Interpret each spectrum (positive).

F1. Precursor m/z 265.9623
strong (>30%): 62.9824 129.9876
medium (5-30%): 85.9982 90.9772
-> Reads as inorganic or metal-containing ion. Retention 712 s.

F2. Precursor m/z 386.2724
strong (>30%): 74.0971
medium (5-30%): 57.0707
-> Fragments with one fitting formula: 74.0971 C4H12N+. Ranked ion formulas (unconfirmed): C21H40NO3S+ 0.40. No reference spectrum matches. Retention 694 s.

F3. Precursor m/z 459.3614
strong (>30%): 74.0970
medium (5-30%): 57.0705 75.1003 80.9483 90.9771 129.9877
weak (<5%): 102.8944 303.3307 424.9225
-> Fragments with one fitting formula: 74.0970 C4H12N+. Ranked ion formulas (unconfirmed): C25H51N2O3S+ 0.09. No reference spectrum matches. Retention 697 s.

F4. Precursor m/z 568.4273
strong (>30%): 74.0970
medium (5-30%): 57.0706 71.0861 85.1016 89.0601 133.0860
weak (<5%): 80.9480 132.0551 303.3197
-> Fragments with one fitting formula: 133.0860 C6H13O3+, 89.0601 C4H9O2+, 85.1016 C6H13+, 74.0970 C4H12N+, 71.0861 C5H11+. No formula scored well. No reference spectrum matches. Retention 682 s.

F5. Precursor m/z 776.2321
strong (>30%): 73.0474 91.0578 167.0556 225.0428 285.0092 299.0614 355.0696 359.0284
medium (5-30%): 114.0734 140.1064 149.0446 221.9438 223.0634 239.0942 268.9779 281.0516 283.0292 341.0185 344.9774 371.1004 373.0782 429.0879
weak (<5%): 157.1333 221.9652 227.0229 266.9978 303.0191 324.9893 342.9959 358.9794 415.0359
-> Reads as siloxane background ion. Retention 717 s.

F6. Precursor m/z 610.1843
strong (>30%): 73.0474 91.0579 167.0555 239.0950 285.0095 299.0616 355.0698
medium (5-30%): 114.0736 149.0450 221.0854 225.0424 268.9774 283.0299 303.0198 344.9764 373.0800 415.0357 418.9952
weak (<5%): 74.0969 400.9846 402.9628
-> Reads as siloxane background ion. Retention 689 s.

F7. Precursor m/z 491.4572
strong (>30%): 210.1856 [C13H24NO+]
medium (5-30%): 74.0971 [C4H12N+] 210.1630 227.2118 [C13H27N2O+] 303.3364 319.7109 474.4367
-> The ion is C31H59N2O2+. A better scan would help confirm this. Retention 694 s.

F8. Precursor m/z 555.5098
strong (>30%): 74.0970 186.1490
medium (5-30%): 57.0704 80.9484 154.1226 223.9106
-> Ranked ion formulas (unconfirmed): C33H67N2O4+ 0.86. The first would be C33H66N2O4 as [M+H]+. If C33H67N2O4+: peaks explained: 186.1490 C10H20NO2+, 154.1226 C9H16NO+, 74.0970 C4H12N+, 57.0704 C4H9+. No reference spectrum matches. Retention 694 s.

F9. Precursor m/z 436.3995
strong (>30%): 74.0971
medium (5-30%): 57.0703 [C4H9+] 62.0322 80.9479 98.8943 303.3299 310.1443 341.3562 348.8187
-> The ion is C24H54NO5+. Likely class: Organooxygen compounds. A better scan would help confirm this. Retention 691 s.

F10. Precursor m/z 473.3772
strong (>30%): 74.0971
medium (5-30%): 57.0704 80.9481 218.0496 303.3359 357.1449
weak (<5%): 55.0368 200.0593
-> Fragments with one fitting formula: 74.0971 C4H12N+, 57.0704 C4H9+. Ranked ion formulas (unconfirmed): C26H53N2O3S+ 0.19. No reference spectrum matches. Retention 683 s.

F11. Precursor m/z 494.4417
strong (>30%): 74.0970 [C4H12N+]
medium (5-30%): 57.0705 [C4H9+] 217.7446 303.3393 358.1494
-> Ion formula probably C27H60NO6+. Another ion of the same compound would help confirm this. Retention 702 s.

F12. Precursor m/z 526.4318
strong (>30%): 89.0602 133.0860
medium (5-30%): 74.0969 80.0243 80.9484 95.0647 189.9815 303.3185 327.2029 [C14H31O8+] 357.1468
-> Ion formula probably C27H60NO8+. Retention 696 s.

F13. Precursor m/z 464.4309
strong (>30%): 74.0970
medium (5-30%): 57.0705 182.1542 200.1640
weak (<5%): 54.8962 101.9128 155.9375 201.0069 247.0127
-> Fragments with one fitting formula: 74.0970 C4H12N+, 57.0705 C4H9+. No formula scored well. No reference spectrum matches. Retention 681 s.

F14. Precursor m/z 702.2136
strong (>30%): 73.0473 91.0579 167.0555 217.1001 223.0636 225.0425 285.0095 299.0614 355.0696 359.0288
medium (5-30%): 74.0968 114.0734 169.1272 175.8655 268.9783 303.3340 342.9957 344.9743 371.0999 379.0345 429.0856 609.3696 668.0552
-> Reads as siloxane background ion. Retention 689 s.

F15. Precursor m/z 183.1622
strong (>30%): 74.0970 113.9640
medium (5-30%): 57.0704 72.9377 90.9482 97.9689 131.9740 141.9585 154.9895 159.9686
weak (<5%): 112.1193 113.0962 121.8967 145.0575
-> Fragments with one fitting formula: 74.0970 C4H12N+. No formula scored well. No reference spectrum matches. Retention 715 s.

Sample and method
Source given for the study: environmental samples
Acquired on: Q Exactive
Sample: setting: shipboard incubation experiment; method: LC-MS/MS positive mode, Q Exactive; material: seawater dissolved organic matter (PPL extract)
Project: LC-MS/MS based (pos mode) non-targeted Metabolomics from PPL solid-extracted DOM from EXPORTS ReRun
